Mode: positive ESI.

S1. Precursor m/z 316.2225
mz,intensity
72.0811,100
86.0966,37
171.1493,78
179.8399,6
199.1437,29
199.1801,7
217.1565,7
[M+H]+ of C15H29N3O4; probably CC(C)C(N)C(=O)NC(C(=O)NC(C(=O)O)C(C)C)C(C)C or a near isomer. Class: Polypeptides. tR 111 s.
Ranked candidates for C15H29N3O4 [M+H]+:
  CC(C)C(N)C(=O)NC(C(=O)NC(C(=O)O)C(C)C)C(C)C 0.70
  none of these 0.30
Peak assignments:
  m/z 72.0811 C4H10N+
  m/z 86.0966 C5H12N+
  m/z 171.1493 C9H19N2O+
  m/z 199.1437 C10H19N2O2+
  m/z 199.1801 C11H23N2O+

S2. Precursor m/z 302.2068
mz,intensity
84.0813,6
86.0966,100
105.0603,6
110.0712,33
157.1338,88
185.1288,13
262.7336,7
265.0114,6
Tentatively Ala-Ile-Val, CCC(C)C(NC(=O)C(C)N)C(=O)NC(C(=O)O)C(C)C or a related isomer (C14H27N3O4, [M+H]+). tR 118 s.
Ranked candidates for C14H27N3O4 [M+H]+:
  Ala-Ile-Val, CCC(C)C(NC(=O)C(C)N)C(=O)NC(C(=O)O)C(C)C 0.56
  Ala-Leu-Val, CC(C)CC(NC(=O)C(C)N)C(=O)NC(C(=O)O)C(C)C 0.06
  none of these 0.38
Peak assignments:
  m/z 84.0813 C5H10N+
  m/z 86.0966 C5H12N+
  m/z 110.0712 C5H8N3+
  m/z 157.1338 C8H17N2O+
  m/z 185.1288 C9H17N2O2+

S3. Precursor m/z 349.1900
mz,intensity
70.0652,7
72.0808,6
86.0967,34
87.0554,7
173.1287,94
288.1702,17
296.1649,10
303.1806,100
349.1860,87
Low-mass fragments fit 173.1287 C8H17N2O2+, 87.0554 C3H7N2O+, 86.0967 C5H12N+, 72.0808 C4H10N+, 70.0652 C4H8N+. tR 123 s.

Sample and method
Organism or sample type: Rattus norvegicus
Mass spectrometer: Q Exactive
Preparation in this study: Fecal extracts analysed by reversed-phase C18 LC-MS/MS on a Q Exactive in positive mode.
Sample: material: feces; treatment: control diet; setting: normal light-dark cycle
Study: ONR Primary - Rat - fecal
Accession: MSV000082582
